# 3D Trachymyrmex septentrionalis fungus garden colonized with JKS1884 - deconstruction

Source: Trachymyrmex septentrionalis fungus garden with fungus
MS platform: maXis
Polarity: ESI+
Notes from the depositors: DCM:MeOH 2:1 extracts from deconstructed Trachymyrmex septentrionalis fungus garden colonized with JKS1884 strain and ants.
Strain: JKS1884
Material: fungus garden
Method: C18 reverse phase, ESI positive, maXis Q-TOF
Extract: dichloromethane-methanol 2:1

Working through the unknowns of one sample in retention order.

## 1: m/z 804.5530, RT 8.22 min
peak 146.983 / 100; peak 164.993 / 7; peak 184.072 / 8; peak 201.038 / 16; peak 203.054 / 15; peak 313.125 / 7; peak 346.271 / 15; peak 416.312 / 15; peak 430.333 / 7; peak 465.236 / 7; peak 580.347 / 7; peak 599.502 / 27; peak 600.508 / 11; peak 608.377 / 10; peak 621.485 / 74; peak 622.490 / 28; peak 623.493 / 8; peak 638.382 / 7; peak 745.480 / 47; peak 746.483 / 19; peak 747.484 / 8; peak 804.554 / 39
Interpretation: Ion formula probably C44H80NNaO8P+. Class: Glycerophospholipids. Confidence 0.77.
Peak assignments: m/z 146.983 C2H5NaO4P+; m/z 164.993 C2H7NaO5P+; m/z 346.271 C20H37NNaO2+; m/z 416.312 C24H43NNaO3+; m/z 430.333 C27H44NO3+; m/z 745.480 C41H71NaO8P+ (loss of C3H9N); m/z 804.554 C44H80NNaO8P+ (precursor)

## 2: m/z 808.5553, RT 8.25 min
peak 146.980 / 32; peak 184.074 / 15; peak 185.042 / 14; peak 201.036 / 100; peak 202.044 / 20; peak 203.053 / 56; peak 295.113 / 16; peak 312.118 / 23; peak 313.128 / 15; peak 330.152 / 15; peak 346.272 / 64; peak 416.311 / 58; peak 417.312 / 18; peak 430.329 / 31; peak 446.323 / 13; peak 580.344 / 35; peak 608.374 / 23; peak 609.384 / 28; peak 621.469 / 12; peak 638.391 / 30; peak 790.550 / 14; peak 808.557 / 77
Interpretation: Tentatively the lipid HexCer 37:3;O5 (C43H79NO11, [M+Na]+). Confidence 0.79.
Peak assignments: m/z 146.980 C3HNO6+•; m/z 184.074 C10H11NNaO+; m/z 185.042 C6H10NaO5+; m/z 201.036 C6H10NaO6+; m/z 203.053 C6H12NaO6+; m/z 295.113 C22H15O+; m/z 330.152 C13H25NNaO7+; m/z 346.272 C20H37NNaO2+; m/z 430.329 C25H45NNaO3+; m/z 446.323 C25H45NNaO4+; m/z 580.344 C29H51NNaO9+; m/z 609.384 C31H56NNaO9+•; m/z 621.469 C35H66NaO7+; m/z 638.391 C32H57NNaO10+

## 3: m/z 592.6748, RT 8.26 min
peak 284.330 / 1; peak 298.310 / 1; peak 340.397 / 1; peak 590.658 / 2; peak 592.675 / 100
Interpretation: Composition C41H86N+; not identified further.

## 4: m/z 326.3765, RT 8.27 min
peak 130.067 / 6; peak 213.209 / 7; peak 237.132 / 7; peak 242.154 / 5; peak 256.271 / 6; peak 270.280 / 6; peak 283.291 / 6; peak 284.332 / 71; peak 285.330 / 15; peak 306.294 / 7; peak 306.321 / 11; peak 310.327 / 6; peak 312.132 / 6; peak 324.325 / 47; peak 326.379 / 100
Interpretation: Composition C22H48N+; not identified further. A better scan would help confirm this.

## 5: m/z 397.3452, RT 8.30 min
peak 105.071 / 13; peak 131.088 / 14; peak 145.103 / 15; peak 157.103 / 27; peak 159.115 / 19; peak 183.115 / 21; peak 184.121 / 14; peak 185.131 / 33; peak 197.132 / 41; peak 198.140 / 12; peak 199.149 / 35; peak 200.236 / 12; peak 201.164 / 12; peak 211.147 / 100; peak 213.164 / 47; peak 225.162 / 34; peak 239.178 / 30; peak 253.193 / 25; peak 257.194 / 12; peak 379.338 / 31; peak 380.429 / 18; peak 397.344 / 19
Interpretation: Ion formula probably C28H45O+. This ion alone may not settle the call.

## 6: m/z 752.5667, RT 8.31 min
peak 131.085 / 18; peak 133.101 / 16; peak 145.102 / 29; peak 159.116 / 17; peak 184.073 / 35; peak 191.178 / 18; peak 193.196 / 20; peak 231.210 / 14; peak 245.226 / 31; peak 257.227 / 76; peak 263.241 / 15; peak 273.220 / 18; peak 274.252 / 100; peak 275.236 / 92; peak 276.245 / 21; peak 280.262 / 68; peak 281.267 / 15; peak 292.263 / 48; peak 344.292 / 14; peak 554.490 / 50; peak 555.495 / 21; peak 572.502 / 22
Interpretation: Fragments with one fitting formula: 145.102 C11H13+, 133.101 C10H13+, 131.085 C10H11+.

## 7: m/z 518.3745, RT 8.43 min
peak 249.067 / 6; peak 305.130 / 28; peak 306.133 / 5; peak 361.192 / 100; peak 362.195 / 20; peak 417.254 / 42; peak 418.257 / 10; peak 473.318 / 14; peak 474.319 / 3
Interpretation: Tentative formulas, best first: C31H53NO3P+ (72% of fragment height). Neutral losses: C2H7N to 473.318.

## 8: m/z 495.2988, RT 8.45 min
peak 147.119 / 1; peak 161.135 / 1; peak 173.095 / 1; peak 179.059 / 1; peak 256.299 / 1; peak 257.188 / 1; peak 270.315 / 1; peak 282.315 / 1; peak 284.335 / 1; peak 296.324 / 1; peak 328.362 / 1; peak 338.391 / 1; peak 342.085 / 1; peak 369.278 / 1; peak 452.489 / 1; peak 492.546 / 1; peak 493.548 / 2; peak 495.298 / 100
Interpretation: Composition C29H45NaO3P+; not identified further. This ion alone may not settle the call.

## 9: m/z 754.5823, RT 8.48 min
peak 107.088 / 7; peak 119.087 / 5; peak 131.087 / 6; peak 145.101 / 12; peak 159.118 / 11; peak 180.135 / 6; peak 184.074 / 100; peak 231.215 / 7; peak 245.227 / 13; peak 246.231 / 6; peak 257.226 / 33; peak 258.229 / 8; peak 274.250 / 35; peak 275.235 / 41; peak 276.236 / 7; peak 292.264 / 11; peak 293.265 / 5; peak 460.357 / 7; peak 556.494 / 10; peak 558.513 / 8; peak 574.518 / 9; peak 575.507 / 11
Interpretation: Fragments with one fitting formula: 159.118 C12H15+, 145.101 C11H13+, 119.087 C9H11+.

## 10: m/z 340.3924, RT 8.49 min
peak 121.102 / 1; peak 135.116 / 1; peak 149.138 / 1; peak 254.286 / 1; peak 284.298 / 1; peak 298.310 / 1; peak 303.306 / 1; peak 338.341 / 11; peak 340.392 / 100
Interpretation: Fragments with one fitting formula: 135.116 C10H15+, 121.102 C9H13+.

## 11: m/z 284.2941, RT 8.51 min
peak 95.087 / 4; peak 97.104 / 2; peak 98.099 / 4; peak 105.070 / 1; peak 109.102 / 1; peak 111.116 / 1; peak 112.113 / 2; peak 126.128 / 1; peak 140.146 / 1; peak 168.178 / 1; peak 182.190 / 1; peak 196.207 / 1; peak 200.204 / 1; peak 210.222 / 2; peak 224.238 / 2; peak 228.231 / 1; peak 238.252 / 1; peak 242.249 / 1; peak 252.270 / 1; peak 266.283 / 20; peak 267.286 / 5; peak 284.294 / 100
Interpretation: Composition C18H38NO+; not identified further.

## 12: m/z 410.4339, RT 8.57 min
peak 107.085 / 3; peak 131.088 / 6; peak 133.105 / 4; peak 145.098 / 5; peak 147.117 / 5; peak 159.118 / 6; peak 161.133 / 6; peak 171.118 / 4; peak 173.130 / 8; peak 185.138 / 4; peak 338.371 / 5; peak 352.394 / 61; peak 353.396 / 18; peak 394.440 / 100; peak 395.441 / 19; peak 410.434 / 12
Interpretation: Ion formula probably C27H56NO+.

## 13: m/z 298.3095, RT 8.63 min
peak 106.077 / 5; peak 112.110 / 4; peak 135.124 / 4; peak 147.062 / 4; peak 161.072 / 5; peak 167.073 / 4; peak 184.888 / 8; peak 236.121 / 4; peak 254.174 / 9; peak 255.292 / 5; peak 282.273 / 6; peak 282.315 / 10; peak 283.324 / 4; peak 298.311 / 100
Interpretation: C19H40NO+; most likely C19H39NO as [M+H]+. No structure assigned.

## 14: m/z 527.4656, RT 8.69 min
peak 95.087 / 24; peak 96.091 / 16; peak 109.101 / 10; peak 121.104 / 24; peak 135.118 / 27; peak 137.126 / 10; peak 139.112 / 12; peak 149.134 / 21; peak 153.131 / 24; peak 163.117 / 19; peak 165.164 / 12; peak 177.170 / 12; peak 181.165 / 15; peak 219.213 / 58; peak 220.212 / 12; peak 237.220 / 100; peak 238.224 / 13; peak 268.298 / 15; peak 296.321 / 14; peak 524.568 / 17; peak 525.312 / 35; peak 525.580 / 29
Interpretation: Ion formula probably C32H63O5+.

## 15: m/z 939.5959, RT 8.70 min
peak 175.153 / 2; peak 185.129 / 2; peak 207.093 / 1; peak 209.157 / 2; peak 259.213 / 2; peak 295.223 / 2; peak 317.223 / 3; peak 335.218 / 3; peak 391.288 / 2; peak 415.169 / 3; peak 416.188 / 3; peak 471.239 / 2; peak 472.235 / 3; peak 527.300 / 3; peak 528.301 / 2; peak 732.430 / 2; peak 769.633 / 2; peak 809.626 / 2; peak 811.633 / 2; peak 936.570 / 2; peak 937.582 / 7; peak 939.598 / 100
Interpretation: Ion formula probably C56H84NaO10+. This ion alone may not settle the call.

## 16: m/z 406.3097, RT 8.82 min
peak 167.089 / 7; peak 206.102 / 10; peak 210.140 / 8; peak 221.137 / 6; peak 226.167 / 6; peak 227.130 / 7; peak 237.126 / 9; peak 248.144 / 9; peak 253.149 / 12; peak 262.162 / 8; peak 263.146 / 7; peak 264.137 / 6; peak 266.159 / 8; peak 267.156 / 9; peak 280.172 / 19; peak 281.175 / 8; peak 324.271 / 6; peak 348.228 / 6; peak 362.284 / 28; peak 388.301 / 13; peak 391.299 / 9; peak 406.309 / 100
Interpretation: Ion formula probably C28H40NO+.

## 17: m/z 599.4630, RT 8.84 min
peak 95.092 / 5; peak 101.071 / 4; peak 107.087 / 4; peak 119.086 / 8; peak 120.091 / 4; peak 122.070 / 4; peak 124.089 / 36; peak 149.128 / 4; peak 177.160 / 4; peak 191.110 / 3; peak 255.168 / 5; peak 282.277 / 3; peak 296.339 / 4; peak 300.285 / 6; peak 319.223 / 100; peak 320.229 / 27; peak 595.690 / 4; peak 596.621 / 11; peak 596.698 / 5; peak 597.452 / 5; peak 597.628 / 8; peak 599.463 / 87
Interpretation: C36H64NaO5+; most likely C36H64O5 as [M+Na]+. No structure assigned. A better scan would help confirm this. Confidence 0.71.
Peak assignments: m/z 119.086 C9H11+; m/z 319.223 C18H32NaO3+; m/z 599.463 C36H64NaO5+ (precursor)

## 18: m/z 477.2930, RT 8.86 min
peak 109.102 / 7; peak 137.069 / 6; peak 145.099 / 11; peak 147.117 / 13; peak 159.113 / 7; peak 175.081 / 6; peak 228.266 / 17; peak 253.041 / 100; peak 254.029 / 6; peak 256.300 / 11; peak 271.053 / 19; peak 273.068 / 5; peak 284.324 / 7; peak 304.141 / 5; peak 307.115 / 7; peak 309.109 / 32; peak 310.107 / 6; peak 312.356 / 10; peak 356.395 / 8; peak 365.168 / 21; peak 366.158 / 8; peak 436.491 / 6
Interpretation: Fragments with one fitting formula: 147.117 C11H15+, 109.102 C8H13+.

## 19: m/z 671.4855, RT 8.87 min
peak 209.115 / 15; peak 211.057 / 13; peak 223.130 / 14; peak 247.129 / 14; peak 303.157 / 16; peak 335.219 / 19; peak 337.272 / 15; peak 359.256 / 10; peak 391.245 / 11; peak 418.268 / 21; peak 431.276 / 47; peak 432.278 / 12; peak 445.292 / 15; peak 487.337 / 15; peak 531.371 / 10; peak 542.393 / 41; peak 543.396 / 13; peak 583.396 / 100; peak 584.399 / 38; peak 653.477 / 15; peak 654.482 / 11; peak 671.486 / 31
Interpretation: Tentative formulas, best first: C36H67N2O9+ (85% of fragment height). Neutral losses: H2O to 653.477.

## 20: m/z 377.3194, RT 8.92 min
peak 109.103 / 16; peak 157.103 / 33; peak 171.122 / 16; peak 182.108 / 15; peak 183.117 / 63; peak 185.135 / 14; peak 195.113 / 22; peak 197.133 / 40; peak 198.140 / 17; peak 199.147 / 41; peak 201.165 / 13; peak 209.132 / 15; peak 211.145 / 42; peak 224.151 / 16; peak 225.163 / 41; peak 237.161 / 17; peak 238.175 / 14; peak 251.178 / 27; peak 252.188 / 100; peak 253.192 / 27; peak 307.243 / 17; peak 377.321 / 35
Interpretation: Composition C28H41+; not identified further.

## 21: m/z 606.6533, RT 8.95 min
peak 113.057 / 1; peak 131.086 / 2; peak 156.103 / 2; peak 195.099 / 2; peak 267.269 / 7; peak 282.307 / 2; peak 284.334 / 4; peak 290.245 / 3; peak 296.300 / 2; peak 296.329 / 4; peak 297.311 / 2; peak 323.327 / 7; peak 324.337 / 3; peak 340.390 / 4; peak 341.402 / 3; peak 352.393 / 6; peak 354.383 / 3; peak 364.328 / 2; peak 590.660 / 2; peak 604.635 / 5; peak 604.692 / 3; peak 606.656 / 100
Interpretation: Fragments with one fitting formula: 156.103 C8H14NO2+, 131.086 C10H11+.

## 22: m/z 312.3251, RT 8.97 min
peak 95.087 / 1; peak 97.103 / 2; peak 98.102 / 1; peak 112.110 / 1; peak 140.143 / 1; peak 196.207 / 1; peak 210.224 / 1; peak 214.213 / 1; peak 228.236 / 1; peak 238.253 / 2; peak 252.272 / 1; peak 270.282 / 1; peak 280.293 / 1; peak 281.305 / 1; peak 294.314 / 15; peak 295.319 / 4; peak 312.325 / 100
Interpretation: Composition C20H42NO+; not identified further. A better scan would help confirm this.
